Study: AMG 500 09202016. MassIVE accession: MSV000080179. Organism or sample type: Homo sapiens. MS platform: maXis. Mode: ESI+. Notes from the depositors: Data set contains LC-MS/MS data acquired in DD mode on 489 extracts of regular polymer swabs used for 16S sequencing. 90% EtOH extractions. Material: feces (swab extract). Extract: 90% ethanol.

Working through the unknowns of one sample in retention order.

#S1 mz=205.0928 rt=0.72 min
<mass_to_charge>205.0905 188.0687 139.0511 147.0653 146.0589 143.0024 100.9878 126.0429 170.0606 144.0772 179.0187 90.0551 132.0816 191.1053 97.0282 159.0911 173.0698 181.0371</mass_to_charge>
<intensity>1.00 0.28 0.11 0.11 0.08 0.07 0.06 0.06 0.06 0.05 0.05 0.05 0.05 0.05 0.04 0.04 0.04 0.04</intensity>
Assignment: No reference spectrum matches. No confident formula. By mass alone: 90.0551 C3H8NO2+.

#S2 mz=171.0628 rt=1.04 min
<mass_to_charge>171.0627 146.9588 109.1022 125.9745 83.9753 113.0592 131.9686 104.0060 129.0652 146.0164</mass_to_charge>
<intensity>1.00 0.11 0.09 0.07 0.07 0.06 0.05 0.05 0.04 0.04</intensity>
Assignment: Composition C6H12NaO4+; not identified further. This ion alone may not settle the call.

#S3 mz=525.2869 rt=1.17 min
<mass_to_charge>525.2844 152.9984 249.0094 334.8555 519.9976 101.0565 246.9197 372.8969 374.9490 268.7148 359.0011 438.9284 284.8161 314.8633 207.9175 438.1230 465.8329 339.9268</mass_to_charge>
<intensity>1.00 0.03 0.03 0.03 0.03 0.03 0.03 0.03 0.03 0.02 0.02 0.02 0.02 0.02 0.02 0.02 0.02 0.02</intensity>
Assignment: Composition C22H46NaO12+; not identified further. This ion alone may not settle the call.

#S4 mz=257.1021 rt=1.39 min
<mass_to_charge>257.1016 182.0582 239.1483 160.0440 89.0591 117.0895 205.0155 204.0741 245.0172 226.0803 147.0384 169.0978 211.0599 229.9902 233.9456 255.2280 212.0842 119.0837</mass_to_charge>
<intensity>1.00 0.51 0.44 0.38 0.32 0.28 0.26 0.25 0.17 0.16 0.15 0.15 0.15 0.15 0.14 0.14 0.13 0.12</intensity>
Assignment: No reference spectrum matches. No confident formula. Losses from the precursor: C2H6O to 211.0599. By mass alone: 89.0591 C4H9O2+. Commonly read as 89.0591 (polyethylene glycol unit), though other structures fit.

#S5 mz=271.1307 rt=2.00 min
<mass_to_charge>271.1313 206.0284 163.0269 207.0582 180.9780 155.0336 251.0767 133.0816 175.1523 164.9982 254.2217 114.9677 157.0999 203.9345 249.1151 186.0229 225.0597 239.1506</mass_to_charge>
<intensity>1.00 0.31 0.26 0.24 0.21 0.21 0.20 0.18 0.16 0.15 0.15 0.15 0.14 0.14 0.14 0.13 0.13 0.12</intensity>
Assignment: Best ion formula, uncertain: C15H20NaO3+. A better scan would help confirm this. Some main peaks are unassigned, so the spectrum may be mixed.

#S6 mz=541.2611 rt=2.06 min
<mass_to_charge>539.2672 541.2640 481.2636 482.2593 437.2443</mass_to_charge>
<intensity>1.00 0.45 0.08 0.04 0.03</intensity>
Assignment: Best ion formula, uncertain: C22H46KO12+. This ion alone may not settle the call. Some main peaks are unassigned, so the spectrum may be mixed.

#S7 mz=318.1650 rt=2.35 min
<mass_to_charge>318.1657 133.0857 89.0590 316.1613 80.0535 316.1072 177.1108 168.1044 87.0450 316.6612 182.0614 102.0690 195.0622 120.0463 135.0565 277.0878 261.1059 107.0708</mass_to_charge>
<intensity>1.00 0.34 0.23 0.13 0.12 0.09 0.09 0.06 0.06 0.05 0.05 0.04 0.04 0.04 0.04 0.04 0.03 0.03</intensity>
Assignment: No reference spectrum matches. No confident formula. By mass alone: 133.0857 C6H13O3+, 107.0708 C4H11O3+, 89.0590 C4H9O2+. Commonly read as 133.0857 (polyethylene glycol unit), 89.0590 (polyethylene glycol unit), though other structures fit.

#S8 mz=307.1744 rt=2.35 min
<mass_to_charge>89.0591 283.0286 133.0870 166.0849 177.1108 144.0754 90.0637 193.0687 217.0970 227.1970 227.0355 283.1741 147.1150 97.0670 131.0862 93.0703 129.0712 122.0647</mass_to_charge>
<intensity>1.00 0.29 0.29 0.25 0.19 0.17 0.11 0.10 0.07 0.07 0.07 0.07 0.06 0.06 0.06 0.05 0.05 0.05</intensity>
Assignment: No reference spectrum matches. Candidate ion formulas, none certain: C14H27O7+, score 0.16. By mass alone: 144.0754 C5H10N3O2+, 93.0703 C7H9+, 89.0591 C4H9O2+. Commonly read as 89.0591 (polyethylene glycol unit), though other structures fit.

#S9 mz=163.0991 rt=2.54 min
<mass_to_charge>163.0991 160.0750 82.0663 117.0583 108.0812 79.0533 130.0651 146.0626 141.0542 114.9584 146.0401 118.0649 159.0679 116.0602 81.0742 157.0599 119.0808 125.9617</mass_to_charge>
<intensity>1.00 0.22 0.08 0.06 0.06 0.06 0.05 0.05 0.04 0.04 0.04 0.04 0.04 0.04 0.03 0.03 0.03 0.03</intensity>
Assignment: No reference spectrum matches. No confident formula. By mass alone: 118.0649 C8H8N+, 108.0812 C7H10N+.

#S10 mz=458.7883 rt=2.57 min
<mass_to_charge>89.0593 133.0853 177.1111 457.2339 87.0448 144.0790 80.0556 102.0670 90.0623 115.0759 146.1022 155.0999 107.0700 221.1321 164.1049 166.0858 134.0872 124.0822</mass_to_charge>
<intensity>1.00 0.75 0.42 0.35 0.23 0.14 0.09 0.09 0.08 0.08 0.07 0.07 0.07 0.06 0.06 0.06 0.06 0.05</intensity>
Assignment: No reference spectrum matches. No confident formula. By mass alone: 115.0759 C6H11O2+, 89.0593 C4H9O2+, 87.0448 C4H7O2+. Commonly read as 89.0593 (polyethylene glycol unit), though other structures fit.

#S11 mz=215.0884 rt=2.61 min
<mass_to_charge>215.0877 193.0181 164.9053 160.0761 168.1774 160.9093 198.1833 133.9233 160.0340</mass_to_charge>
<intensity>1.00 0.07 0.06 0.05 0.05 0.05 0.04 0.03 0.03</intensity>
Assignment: Best ion formula, uncertain: C8H16NaO5+. This ion alone may not settle the call.

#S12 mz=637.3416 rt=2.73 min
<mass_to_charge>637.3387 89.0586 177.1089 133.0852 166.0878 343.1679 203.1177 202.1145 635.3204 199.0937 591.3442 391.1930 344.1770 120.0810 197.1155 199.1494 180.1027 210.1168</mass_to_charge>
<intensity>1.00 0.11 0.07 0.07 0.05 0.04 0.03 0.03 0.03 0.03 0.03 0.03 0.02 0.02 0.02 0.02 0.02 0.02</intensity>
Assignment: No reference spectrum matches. No confident formula. By mass alone: 120.0810 C8H10N+, 89.0586 C4H9O2+. Commonly read as 120.0810 (phenylalanine immonium), 89.0586 (polyethylene glycol unit), though other structures fit.

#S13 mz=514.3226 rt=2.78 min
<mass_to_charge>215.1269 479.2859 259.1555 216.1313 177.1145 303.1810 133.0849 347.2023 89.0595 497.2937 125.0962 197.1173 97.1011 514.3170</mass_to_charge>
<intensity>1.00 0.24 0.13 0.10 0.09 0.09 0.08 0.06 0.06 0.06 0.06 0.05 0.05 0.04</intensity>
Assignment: C23H48NO11+; most likely C23H44O11 as [M+NH4]+. No structure assigned. Estimated probability 0.78.

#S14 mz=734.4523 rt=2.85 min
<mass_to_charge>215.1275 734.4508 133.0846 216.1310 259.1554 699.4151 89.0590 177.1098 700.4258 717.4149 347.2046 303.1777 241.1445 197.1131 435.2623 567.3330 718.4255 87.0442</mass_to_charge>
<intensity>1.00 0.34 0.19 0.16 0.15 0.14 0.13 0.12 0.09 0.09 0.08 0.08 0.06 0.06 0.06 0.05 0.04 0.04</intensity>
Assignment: Fragments: 215.1275 C11H19O4+, 133.0846 C6H13O3+. C33H68NO16+; most likely C33H64O16 as [M+NH4]+. No structure assigned. Estimated probability 0.82.

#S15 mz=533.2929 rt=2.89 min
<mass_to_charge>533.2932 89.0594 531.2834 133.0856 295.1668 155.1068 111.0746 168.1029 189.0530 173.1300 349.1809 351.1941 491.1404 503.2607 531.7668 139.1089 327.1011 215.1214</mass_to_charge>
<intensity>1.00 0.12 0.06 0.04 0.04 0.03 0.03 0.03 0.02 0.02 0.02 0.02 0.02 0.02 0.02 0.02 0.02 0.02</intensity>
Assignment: Best ion formula, uncertain: C26H45O11+. A better scan would help confirm this.
